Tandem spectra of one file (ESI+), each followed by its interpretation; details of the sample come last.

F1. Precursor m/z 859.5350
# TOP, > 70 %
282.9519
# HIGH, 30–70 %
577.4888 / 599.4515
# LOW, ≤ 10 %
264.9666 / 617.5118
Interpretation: Best ion formula, uncertain: C43H81NaO13P+. A better scan would help confirm this. RT = 16.8 min

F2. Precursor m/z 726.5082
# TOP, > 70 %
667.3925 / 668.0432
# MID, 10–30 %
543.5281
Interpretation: Best ion formula, uncertain: C38H74NNaO8P+. A better scan would help confirm this. Some main peaks are unassigned, so the spectrum may be mixed. RT = 16.6 min

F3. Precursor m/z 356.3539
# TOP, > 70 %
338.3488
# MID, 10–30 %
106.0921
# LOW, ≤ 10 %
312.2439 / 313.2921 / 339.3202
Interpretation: Best ion formula, uncertain: C22H46NO2+. Some main peaks are unassigned, so the spectrum may be mixed. RT = 16.9 min

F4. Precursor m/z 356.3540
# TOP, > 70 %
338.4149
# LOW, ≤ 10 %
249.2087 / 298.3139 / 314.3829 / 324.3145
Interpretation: Ion formula C22H46NO2+; adduct and structure open. Some main peaks are unassigned, so the spectrum may be mixed. RT = 16.6 min

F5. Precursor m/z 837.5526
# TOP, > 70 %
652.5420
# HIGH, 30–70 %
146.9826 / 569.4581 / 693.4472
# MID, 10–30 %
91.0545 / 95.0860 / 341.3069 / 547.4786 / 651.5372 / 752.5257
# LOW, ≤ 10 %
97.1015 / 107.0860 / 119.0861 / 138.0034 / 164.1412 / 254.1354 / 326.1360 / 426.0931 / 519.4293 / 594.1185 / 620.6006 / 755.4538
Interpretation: Best ion formula, uncertain: C46H79NO10P+. What was isolated is the M+1 isotope of that ion. RT = 16.9 min

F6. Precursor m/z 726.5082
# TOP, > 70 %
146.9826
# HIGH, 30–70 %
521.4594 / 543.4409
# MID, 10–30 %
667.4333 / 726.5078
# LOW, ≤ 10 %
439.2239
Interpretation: Ion C38H74NNaO8P+, likely [M+Na]+ of C38H74NO8P; structure open. Class: Glycerophospholipids. (p = 0.87). RT = 16.6 min.
Assigned peaks: 146.9826 C2H5NaO4P+; 521.4594 C33H61O4+; 543.4409 C33H60NaO4+ loss of C5H14NO4P; 667.4333 C35H65NaO8P+ loss of C3H9N; 726.5078 C38H74NNaO8P+ (precursor)

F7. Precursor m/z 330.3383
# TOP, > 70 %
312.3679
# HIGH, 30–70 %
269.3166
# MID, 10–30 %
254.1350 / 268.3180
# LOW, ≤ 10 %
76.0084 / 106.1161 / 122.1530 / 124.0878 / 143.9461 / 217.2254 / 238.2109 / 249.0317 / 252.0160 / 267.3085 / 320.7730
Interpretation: Best ion formula, uncertain: C20H44NO2+. Some main peaks are unassigned, so the spectrum may be mixed. RT = 16.8 min

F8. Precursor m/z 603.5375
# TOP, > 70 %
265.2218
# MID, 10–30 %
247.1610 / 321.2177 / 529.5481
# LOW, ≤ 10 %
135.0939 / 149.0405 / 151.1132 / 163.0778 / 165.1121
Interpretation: Best ion formula, uncertain: C39H71O4+. Some main peaks are unassigned, so the spectrum may be mixed. RT = 16.9 min

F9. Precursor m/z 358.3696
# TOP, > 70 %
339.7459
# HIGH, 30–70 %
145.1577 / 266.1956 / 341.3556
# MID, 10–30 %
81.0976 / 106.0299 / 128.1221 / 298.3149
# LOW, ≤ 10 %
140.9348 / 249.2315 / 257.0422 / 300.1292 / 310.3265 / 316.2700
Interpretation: Best ion formula, uncertain: C22H48NO2+. RT = 16.7 min

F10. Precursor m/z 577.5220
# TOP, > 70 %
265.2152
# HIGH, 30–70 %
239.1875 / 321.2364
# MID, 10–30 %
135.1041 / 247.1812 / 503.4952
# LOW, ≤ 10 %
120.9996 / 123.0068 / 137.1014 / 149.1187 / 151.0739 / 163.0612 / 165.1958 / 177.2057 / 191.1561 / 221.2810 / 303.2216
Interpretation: Best ion formula, uncertain: C37H69O4+. A better scan would help confirm this. Some main peaks are unassigned, so the spectrum may be mixed. RT = 16.7 min

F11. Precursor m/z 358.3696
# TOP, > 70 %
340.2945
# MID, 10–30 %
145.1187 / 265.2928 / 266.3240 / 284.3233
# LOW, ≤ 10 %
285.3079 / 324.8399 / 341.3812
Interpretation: Best ion formula, uncertain: C22H48NO2+. A better scan would help confirm this. RT = 16.5 min

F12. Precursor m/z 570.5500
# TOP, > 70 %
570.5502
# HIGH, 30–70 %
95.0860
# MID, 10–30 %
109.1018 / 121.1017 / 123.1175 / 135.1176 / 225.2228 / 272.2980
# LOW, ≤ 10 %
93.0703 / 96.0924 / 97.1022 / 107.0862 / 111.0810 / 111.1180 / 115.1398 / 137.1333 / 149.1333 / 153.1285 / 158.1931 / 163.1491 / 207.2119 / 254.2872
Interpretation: Best ion formula, uncertain: C35H72NO4+. A better scan would help confirm this. (p = 0.73). RT = 16.5 min.
Assigned peaks: 93.0703 C7H9+; 95.0860 C7H11+; 97.1022 C7H13+; 107.0862 C8H11+; 109.1018 C8H13+; 111.0810 C7H11O+; 111.1180 C8H15+; 121.1017 C9H13+; 123.1175 C9H15+; 135.1176 C10H15+; 137.1333 C10H17+; 149.1333 C11H17+; 153.1285 C10H17O+; 163.1491 C12H19+; 207.2119 C15H27+; 225.2228 C15H29O+; 570.5502 C35H72NO4+ (precursor)

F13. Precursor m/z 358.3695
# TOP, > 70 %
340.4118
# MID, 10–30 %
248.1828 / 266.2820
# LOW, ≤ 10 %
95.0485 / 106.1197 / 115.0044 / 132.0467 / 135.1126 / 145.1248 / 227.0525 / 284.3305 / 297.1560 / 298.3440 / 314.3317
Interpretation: Best ion formula, uncertain: C22H48NO2+. Some main peaks are unassigned, so the spectrum may be mixed. RT = 16.8 min

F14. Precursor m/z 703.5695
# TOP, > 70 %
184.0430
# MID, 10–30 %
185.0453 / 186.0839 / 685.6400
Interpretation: Best ion formula, uncertain: C47H75O4+. A better scan would help confirm this. Some main peaks are unassigned, so the spectrum may be mixed. RT = 16.6 min

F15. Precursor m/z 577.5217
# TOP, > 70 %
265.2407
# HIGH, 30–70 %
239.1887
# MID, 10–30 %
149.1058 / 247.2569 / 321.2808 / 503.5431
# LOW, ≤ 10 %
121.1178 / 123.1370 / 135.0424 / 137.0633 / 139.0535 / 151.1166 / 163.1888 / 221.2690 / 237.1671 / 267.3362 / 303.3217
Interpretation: Best ion formula, uncertain: C37H69O4+. A better scan would help confirm this. Some main peaks are unassigned, so the spectrum may be mixed. RT = 16.9 min

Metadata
Source: Homo sapiens
Instrument: LTQ Orbitrap Velos
Treatment: viral protein orf10 plasmid
Time: 48 h
Strain: HEK293T
Material: cells
Title: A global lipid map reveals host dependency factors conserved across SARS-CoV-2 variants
